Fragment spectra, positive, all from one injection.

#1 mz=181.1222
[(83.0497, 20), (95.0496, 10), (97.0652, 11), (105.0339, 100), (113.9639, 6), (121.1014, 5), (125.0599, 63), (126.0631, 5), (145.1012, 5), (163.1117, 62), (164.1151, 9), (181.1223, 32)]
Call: C11H17O2+; most likely C11H16O2 as [M+H]+. No structure assigned. Retention 5.3 min.

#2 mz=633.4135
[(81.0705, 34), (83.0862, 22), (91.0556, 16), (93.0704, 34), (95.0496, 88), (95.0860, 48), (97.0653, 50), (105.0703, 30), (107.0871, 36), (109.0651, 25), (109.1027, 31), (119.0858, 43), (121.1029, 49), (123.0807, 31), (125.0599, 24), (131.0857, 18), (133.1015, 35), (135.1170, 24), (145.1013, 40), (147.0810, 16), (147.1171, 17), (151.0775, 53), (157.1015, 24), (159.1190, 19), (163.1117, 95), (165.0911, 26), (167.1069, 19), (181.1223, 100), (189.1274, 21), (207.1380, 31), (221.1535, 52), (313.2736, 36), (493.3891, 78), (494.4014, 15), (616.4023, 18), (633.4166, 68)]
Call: Ion formula probably C40H57O6+. Retention 5.3 min.

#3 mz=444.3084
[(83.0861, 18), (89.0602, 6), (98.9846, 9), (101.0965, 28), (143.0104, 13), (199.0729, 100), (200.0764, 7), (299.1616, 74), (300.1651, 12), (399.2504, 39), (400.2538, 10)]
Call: C20H47NO7P+; most likely C20H43O7P as [M+NH4]+. No structure assigned. Retention 5.3 min.
Candidates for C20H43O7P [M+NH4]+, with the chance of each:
- CCCCCCOCCOP(=O)(OCCOCCCC)OCCOCCCC (in silico) (0.10)
- none of these (0.90)

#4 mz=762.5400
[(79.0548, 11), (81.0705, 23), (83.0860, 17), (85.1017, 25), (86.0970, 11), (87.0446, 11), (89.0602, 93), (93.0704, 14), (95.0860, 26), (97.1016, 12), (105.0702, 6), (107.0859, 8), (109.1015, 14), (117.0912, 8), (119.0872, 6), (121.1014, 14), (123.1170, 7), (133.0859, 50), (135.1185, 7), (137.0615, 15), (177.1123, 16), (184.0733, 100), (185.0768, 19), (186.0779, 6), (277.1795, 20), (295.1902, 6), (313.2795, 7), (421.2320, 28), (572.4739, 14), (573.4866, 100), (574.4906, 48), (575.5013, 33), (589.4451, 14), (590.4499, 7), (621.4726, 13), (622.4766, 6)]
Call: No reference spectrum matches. Formula: undetermined. Fragments with one fitting formula: 133.0859 C6H13O3+, 95.0860 C7H11+, 89.0602 C4H9O2+, 85.1017 C6H13+, 81.0705 C6H9+. Commonly read as 133.0859 (polyethylene glycol unit), 89.0602 (polyethylene glycol unit), though other structures fit. Retention 5.3 min.

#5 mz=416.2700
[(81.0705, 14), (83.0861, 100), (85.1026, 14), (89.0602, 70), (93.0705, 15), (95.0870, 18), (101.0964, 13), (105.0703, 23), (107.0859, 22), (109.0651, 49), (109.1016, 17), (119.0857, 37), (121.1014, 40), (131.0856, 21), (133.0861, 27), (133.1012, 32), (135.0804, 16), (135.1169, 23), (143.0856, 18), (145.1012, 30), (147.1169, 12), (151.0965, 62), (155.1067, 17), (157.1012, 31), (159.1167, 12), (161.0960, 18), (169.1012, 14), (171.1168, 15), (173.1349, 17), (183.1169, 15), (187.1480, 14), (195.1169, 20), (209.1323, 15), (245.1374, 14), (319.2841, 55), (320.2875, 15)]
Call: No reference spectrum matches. Formula: undetermined. Fragments with one fitting formula: 121.1014 C9H13+, 119.0857 C9H11+, 109.0651 C7H9O+, 89.0602 C4H9O2+, 83.0861 C6H11+. Commonly read as 89.0602 (polyethylene glycol unit), though other structures fit. Retention 5.3 min.

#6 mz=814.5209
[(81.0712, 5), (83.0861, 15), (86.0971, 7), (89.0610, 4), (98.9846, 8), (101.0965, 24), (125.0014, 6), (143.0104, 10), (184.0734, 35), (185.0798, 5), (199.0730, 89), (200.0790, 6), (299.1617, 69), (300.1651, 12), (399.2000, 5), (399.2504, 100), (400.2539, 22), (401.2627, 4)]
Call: Likely Tri(butoxyethyl)phosphate, CCCCOCCOP(=O)(OCCOCCCC)OCCOCCCC (C18H39O7P, [2M+NH4]+). This ion alone may not settle the call. Retention 5.3 min.

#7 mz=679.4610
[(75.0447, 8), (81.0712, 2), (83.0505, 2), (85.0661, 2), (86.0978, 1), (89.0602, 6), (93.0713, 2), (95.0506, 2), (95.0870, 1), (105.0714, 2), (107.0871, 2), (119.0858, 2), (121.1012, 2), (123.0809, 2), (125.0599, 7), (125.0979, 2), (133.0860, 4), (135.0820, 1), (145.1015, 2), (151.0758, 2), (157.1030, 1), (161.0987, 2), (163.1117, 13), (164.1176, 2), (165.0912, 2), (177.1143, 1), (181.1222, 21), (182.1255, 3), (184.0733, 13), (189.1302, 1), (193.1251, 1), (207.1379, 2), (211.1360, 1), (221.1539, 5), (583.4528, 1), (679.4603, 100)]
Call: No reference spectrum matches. Formula: undetermined. Fragments with one fitting formula: 163.1117 C11H15O+, 133.0860 C6H13O3+, 125.0599 C7H9O2+, 89.0602 C4H9O2+, 75.0447 C3H7O2+. Commonly read as 133.0860 (polyethylene glycol unit), 89.0602 (polyethylene glycol unit), though other structures fit. Retention 5.4 min.

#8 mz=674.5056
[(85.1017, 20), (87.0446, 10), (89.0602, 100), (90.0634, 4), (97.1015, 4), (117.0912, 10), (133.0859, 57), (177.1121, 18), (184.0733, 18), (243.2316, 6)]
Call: Tentatively CCCCCCCCCCCOCCOCCOCCOCCOCCOCCOCCOCCOCCOCCOCCO or a related isomer (C33H68O12, [M+NH4]+). Likely class: Organooxygen compounds. Retention 5.4 min.
Candidates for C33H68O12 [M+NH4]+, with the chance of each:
- CCCCCCCCCCCOCCOCCOCCOCCOCCOCCOCCOCCOCCOCCOCCO (0.61)
- none of these (0.39)

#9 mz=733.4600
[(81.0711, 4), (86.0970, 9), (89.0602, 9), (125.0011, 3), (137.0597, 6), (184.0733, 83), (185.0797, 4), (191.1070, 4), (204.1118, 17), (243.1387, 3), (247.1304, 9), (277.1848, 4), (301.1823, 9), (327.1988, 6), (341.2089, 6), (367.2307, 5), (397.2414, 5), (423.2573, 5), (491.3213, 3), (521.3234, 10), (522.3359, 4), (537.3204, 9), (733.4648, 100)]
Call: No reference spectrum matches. Formula: undetermined. Fragments with one fitting formula: 89.0602 C4H9O2+, 86.0970 C5H12N+. Retention 5.4 min.

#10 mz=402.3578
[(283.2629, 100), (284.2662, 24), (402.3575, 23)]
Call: [M]+ of C23H48NO4; probably 2-hexadecanoyloxyethyl-bis(2-hydroxyethyl)-methylazanium, CCCCCCCCCCCCCCCC(=O)OCC[N+](C)(CCO)CCO or a near isomer. Retention 5.4 min.
Candidates, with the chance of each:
- 2-hexadecanoyloxyethyl-bis(2-hydroxyethyl)-methylazanium, CCCCCCCCCCCCCCCC(=O)OCC[N+](C)(CCO)CCO as [M]+ (0.70)
- 2-[2-[2-(methylamino)ethoxy]ethoxy]ethyl hexadecanoate, CCCCCCCCCCCCCCCC(=O)OCCOCCOCCNC as [M+H]+ (0.05)
- none of these (0.25)

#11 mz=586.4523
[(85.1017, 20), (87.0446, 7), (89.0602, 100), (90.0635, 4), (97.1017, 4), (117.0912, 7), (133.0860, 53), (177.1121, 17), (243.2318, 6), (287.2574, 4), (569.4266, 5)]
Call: Tentatively CCCCCCCCCCCOCCOCCOCCOCCOCCOCCOCCOCCOCCO or a related isomer (C29H60O10, [M+NH4]+). Likely class: Organooxygen compounds. Retention 5.4 min.
Candidates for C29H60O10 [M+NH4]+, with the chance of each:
- CCCCCCCCCCCOCCOCCOCCOCCOCCOCCOCCOCCOCCO (0.60)
- none of these (0.40)

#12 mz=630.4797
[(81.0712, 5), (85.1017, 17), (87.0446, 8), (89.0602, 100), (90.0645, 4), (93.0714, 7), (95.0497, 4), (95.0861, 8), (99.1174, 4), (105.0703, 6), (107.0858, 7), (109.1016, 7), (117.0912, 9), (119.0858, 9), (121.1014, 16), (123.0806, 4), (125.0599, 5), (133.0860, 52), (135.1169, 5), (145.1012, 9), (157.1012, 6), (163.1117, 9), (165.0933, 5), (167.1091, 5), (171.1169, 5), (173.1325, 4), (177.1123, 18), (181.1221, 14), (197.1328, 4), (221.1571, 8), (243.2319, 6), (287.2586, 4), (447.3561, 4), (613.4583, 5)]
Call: Ion formula probably C31H68NO11+. A better scan would help confirm this. Retention 5.4 min.
Candidates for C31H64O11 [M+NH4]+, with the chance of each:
- CCCCCCCCCCCOCCOCCOCCOCCOCCOCCOCCOCCOCCOCCO (0.37)
- none of these (0.63)

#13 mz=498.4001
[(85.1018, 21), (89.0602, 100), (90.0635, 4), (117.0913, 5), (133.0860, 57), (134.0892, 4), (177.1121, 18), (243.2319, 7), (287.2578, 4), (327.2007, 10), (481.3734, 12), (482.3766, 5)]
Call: Tentatively CCCCCCCCCCCOCCOCCOCCOCCOCCOCCOCCO or a related isomer (C25H52O8, [M+NH4]+). Likely class: Organooxygen compounds. Retention 5.4 min.
Candidates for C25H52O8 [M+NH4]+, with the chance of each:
- CCCCCCCCCCCOCCOCCOCCOCCOCCOCCOCCO (0.56)
- none of these (0.44)

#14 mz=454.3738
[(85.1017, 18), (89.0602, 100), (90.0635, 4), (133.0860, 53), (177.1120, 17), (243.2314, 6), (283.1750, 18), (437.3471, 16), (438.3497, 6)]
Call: Tentatively CCCCCCCCCCCOCCOCCOCCOCCOCCOCCO or a related isomer (C23H48O7, [M+NH4]+). Likely class: Organooxygen compounds. Retention 5.4 min.
Candidates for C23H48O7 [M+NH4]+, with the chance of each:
- CCCCCCCCCCCOCCOCCOCCOCCOCCOCCO (0.66)
- none of these (0.34)

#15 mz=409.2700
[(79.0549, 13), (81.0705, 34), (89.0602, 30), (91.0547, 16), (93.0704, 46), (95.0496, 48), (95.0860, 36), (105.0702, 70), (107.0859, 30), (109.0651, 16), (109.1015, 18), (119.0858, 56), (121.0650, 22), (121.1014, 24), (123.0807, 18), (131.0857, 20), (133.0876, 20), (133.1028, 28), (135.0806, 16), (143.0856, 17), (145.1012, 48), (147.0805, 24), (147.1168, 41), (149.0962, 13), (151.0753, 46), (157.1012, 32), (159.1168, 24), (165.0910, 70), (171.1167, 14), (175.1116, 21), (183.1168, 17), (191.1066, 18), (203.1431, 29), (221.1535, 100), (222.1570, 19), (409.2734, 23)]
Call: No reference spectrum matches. Candidate ion formulas, none certain: C22H37N2O5+ (96% of fragment height). Fragments with one fitting formula: 145.1012 C11H13+, 119.0858 C9H11+, 105.0702 C8H9+, 95.0496 C6H7O+, 93.0704 C7H9+. Retention 5.4 min.

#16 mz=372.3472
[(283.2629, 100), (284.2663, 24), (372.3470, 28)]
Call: [M]+ of C22H46NO3; probably 2-hexadecanoyloxyethyl-(2-hydroxyethyl)-dimethylazanium, CCCCCCCCCCCCCCCC(=O)OCC[N+](C)(C)CCO or a near isomer. Retention 5.4 min.
Candidates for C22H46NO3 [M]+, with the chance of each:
- 2-hexadecanoyloxyethyl-(2-hydroxyethyl)-dimethylazanium, CCCCCCCCCCCCCCCC(=O)OCC[N+](C)(C)CCO (0.82)
- none of these (0.18)

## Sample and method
Organism: Zea mays
Instrument: Q-Exactive
Method: Q-Exactive LC-MS/MS
Health: infected
Title: 3D-Maize I
